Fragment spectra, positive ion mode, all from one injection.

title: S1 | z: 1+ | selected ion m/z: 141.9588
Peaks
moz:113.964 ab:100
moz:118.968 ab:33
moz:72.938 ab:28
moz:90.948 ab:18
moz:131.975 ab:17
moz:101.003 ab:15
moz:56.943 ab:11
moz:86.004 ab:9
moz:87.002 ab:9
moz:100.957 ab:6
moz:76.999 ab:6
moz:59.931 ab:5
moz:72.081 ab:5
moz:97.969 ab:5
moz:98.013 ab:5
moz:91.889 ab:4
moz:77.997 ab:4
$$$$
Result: Likely iron adduct ion: FeC3H4NO2+. Retention time: 0.9 min.

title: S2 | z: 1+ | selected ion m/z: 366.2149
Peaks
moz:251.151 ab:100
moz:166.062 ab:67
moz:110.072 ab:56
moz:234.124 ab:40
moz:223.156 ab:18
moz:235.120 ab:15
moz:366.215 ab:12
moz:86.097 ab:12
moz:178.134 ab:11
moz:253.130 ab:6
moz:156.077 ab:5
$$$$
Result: Tentatively CC(C)CC(N)C(=O)NC(Cc1cnc[nH]1)C(=O)N1CCCC1C(=O)O or a related isomer (C17H27N5O4, [M+H]+). Retention time: 0.9 min.
Peak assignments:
  86.097: C5H12N+
  110.072: C5H8N3+
  156.077: C6H10N3O2+
  166.062: C7H8N3O2+
  178.134: C10H16N3+
  223.156: C11H19N4O+
  234.124: C12H16N3O2+
  235.120: C11H15N4O2+
  251.151: C12H19N4O2+
  253.130: C11H17N4O3+
  366.215: C17H28N5O4+ precursor
Chance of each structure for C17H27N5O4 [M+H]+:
  CC(C)CC(N)C(=O)NC(Cc1cnc[nH]1)C(=O)N1CCCC1C(=O)O: 39%
  CCC(C)C(N)C(=O)NC(Cc1cnc[nH]1)C(=O)N1CCCC1C(=O)O: 17%
  other: 44%

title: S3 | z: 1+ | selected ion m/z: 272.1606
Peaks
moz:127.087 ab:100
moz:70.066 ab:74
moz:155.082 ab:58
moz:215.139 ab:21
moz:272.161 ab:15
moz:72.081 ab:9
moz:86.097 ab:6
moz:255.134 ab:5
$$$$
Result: Tentatively Gly-Pro-Val, CC(C)C(NC(=O)C1CCCN1C(=O)CN)C(=O)O or a related isomer (C12H21N3O4, [M+H]+). Likely class: Polypeptides. Retention time: 1.0 min.
Peak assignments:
  70.066: C4H8N+
  72.081: C4H10N+
  86.097: C5H12N+
  127.087: C6H11N2O+
  155.082: C7H11N2O2+
  215.139: C10H19N2O3+ (loss of C2H3NO)
  255.134: C12H19N2O4+ (loss of NH3)
  272.161: C12H22N3O4+ precursor
Chance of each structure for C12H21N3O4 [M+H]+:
  Gly-Pro-Val, CC(C)C(NC(=O)C1CCCN1C(=O)CN)C(=O)O: 57%
  other: 43%

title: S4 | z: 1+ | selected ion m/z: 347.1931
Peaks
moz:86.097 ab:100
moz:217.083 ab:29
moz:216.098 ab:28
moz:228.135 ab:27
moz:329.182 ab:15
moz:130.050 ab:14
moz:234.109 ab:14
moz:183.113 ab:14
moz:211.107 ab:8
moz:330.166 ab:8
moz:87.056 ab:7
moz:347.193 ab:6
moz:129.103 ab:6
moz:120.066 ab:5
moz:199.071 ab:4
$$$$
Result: Tentatively Ile-Asn-Thr, CCC(C)C(N)C(=O)NC(CC(N)=O)C(=O)NC(C(=O)O)C(C)O or a related isomer (C14H26N4O6, [M+H]+). Likely class: Polypeptides. Retention time: 1.0 min.
Peak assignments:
  86.097: C5H12N+
  87.056: C3H7N2O+
  120.066: C4H10NO3+
  129.103: C6H13N2O+
  130.050: C5H8NO3+
  183.113: C9H15N2O2+
  199.071: C8H11N2O4+
  211.107: C10H15N2O3+
  216.098: C8H14N3O4+
  217.083: C8H13N2O5+
  228.135: C10H18N3O3+
  234.109: C8H16N3O5+
  329.182: C14H25N4O5+ (loss of H2O)
  330.166: C14H24N3O6+ (loss of NH3)
  347.193: C14H27N4O6+ precursor
Chance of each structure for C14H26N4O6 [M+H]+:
  Ile-Asn-Thr, CCC(C)C(N)C(=O)NC(CC(N)=O)C(=O)NC(C(=O)O)C(C)O: 42%
  Leu-Asn-Thr, CC(C)CC(N)C(=O)NC(CC(N)=O)C(=O)NC(C(=O)O)C(C)O: 7%
  other: 51%

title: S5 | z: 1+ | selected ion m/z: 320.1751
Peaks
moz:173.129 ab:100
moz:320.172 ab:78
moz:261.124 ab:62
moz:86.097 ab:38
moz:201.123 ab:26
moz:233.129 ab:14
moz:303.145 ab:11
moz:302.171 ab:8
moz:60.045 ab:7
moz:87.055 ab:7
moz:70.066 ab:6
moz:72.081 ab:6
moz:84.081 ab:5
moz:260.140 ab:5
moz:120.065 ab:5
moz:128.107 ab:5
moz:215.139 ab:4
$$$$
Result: Low-mass fragments fit 173.129 C8H17N2O2+, 87.055 C3H7N2O+, 86.097 C5H12N+, 84.081 C5H10N+, 72.081 C4H10N+, 70.066 C4H8N+, 60.045 C2H6NO+. Retention time: 1.0 min.

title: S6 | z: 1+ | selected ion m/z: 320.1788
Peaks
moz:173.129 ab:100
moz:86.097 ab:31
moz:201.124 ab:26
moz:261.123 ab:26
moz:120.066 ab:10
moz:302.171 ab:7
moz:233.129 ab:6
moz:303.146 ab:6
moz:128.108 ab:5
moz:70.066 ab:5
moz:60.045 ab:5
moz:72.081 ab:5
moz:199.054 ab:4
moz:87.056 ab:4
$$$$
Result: Low-mass fragments fit 128.108 C7H14NO+, 120.066 C4H10NO3+, 86.097 C5H12N+, 70.066 C4H8N+, 60.045 C2H6NO+. Retention time: 1.0 min.

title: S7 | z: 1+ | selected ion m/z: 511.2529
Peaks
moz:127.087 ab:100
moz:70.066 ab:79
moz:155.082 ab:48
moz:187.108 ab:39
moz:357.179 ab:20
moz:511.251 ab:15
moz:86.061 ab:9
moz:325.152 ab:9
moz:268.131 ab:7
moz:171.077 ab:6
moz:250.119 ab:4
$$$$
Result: Tentatively CC(NC(=O)C1CCCN1C(=O)CNC(=O)C1CC(O)CN1C(=O)C1CCCN1C(=O)CN)C(=O)O or a related isomer (C22H34N6O8, [M+H]+). Likely class: Polypeptides. Retention time: 1.0 min.
Peak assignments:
  70.066: C4H8N+
  86.061: C4H8NO+
  127.087: C6H11N2O+
  155.082: C7H11N2O2+
  171.077: C7H11N2O3+
  187.108: C8H15N2O3+
  250.119: C12H16N3O3+
  325.152: C14H21N4O5+
  357.179: C17H27NO7+•
  511.251: C22H35N6O8+ precursor
Chance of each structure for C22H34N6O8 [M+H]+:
  CC(NC(=O)C1CCCN1C(=O)CNC(=O)C1CC(O)CN1C(=O)C1CCCN1C(=O)CN)C(=O)O: 65%
  other: 35%

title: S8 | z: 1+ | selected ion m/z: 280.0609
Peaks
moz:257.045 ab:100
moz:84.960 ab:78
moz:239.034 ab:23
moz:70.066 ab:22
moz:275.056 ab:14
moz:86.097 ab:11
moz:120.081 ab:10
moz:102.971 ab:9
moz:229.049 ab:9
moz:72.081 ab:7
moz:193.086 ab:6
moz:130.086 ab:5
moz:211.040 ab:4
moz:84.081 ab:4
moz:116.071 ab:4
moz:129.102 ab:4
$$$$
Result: Low-mass fragments fit 86.097 C5H12N+, 72.081 C4H10N+, 70.066 C4H8N+. Retention time: 1.1 min.

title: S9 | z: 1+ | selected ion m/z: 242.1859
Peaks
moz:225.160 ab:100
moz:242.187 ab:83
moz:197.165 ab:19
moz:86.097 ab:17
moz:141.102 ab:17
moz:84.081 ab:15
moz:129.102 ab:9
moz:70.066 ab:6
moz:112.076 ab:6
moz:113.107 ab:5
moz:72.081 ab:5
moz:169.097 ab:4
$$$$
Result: Likely formula C12H23N3O2 ([M+H]+, ion C12H24N3O2+). Retention time: 1.1 min.
Peak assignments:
  70.066: C4H8N+
  72.081: C4H10N+
  84.081: C5H10N+
  86.097: C5H12N+
  112.076: C6H10NO+
  113.107: C6H13N2+
  129.102: C6H13N2O+
  141.102: C7H13N2O+
  169.097: C8H13N2O2+ (loss of C4H11N)
  197.165: C11H21N2O+ (loss of CH3NO)
  225.160: C12H21N2O2+ (loss of NH3)
  242.187: C12H24N3O2+ precursor
Chance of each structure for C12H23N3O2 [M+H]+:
  3-(4-aminobutyl)-6-(2-methylpropyl)piperazine-2,5-dione, CC(C)CC1NC(=O)C(CCCCN)NC1=O: 40%
  3-(4-aminobutyl)-6-[(2S)-butan-2-yl]piperazine-2,5-dione, CCC(C)C1NC(=O)C(CCCCN)NC1=O (in silico): 10%
  other: 50%

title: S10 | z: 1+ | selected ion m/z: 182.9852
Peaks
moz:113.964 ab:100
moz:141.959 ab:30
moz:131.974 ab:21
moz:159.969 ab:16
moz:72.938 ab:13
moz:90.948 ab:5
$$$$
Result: Reads as inorganic or metal-containing ion. Retention time: 1.1 min.

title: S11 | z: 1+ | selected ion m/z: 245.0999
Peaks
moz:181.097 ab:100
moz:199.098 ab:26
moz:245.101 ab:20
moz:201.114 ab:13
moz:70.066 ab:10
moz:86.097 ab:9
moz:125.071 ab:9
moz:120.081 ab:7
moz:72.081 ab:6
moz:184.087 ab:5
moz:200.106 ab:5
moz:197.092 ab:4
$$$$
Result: Ion formula probably C9H18NaO6+. This spectrum alone may not be enough to confirm it. Some main peaks are unassigned, so the spectrum may be mixed. Retention time: 1.1 min.

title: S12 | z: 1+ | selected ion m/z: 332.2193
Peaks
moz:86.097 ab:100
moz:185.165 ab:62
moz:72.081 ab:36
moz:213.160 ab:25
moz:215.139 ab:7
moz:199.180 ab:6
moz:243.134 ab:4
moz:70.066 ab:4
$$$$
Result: Likely formula C15H29N3O5 ([M+H]+, ion C15H30N3O5+). Likely class: Polypeptides. Retention time: 1.2 min.
Peak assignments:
  70.066: C4H8N+
  72.081: C4H10N+
  86.097: C5H12N+
  185.165: C10H21N2O+
  199.180: C11H23N2O+
  213.160: C11H21N2O2+
  215.139: C10H19N2O3+
  243.134: C11H19N2O4+ (loss of C4H11NO)
Chance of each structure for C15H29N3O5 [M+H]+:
  Ile-Ile-Ser, CCC(C)C(N)C(=O)NC(C(=O)NC(CO)C(=O)O)C(C)CC: 9%
  Ile-Leu-Ser, CCC(C)C(N)C(=O)NC(CC(C)C)C(=O)NC(CO)C(=O)O: 8%
  Leu-Ile-Ser, CCC(C)C(NC(=O)C(N)CC(C)C)C(=O)NC(CO)C(=O)O: 7%
  Leu-Leu-Ser, CC(C)CC(N)C(=O)NC(CC(C)C)C(=O)NC(CO)C(=O)O: 5%
  other: 71%

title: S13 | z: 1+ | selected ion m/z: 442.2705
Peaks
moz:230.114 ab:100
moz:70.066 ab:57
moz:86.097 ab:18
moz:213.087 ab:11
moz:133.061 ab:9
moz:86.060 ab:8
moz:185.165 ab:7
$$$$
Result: Ion formula probably C25H36N3O4+. This spectrum alone may not be enough to confirm it. Retention time: 1.2 min.
Peak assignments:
  70.066: C4H8N+
  86.060: C4H8NO+
  86.097: C5H12N+
  133.061: C4H9N2O3+
  185.165: C10H21N2O+
  213.087: C9H13N2O4+
  230.114: C9H16N3O4+
Chance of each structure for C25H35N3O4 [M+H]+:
  O=C(CCc1ccccc1O)NCCCCNCCCNC(=O)CCc1ccccc1O (in silico): 10%
  other: 90%

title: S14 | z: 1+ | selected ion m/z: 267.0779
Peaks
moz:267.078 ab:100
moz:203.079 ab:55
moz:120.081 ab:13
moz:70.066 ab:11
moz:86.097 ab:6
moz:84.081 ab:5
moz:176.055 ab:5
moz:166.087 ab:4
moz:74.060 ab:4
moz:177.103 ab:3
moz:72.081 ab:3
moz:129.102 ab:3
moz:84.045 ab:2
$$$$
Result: Ion formula probably C10H16N2NaO3S+. Retention time: 1.2 min.
Peak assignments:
  70.066: C4H8N+
  72.081: C4H10N+
  74.060: C3H8NO+
  84.045: C4H6NO+
  84.081: C5H10N+
  86.097: C5H12N+
  120.081: C8H10N+
  129.102: C6H13N2O+
  166.087: C9H12NO2+
  177.103: C10H13N2O+ (loss of H3NaO2S)
  203.079: C9H12N2NaO2+ (loss of CH4OS)
  267.078: C10H16N2NaO3S+ precursor
Chance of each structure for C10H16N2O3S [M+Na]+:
  Cyclo(L-Pro-OMet), C[S+]([O-])CCC1NC(=O)C2CCCN2C1=O: 49%
  other: 51%

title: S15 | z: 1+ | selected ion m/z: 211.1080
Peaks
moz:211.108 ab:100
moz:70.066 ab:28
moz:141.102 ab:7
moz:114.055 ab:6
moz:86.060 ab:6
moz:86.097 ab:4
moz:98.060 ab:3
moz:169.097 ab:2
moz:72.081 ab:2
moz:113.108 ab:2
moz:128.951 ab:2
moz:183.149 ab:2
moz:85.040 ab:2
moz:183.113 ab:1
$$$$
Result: Tentatively Cyclic-Pro-hyp, O=C1C2CC(O)CN2C(=O)C2CCCN12 or a related isomer (C10H14N2O3, [M+H]+). Retention time: 1.3 min.
Peak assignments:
  70.066: C4H8N+
  72.081: C4H10N+
  85.040: C3H5N2O+
  86.060: C4H8NO+
  86.097: C5H12N+
  98.060: C5H8NO+
  113.108: C6H13N2+ (loss of C4H2O3)
  114.055: C5H8NO2+ (loss of C5H7NO)
  141.102: C7H13N2O+ (loss of C3H2O2)
  169.097: C8H13N2O2+ (loss of C2H2O)
  183.113: C9H15N2O2+ (loss of CO)
  211.108: C10H15N2O3+ precursor
Chance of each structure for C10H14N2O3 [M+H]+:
  Cyclic-Pro-hyp, O=C1C2CC(O)CN2C(=O)C2CCCN12: 69%
  other: 31%

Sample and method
Organism or sample type: Eubacterium hallii
MS platform: Q Exactive
Study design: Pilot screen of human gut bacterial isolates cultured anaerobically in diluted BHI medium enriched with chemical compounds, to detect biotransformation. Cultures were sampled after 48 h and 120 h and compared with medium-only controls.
Setting: anaerobic culture
Time: 120 h
Medium: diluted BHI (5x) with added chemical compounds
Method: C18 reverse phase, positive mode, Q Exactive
Extract: methanol-water (4:1)
Data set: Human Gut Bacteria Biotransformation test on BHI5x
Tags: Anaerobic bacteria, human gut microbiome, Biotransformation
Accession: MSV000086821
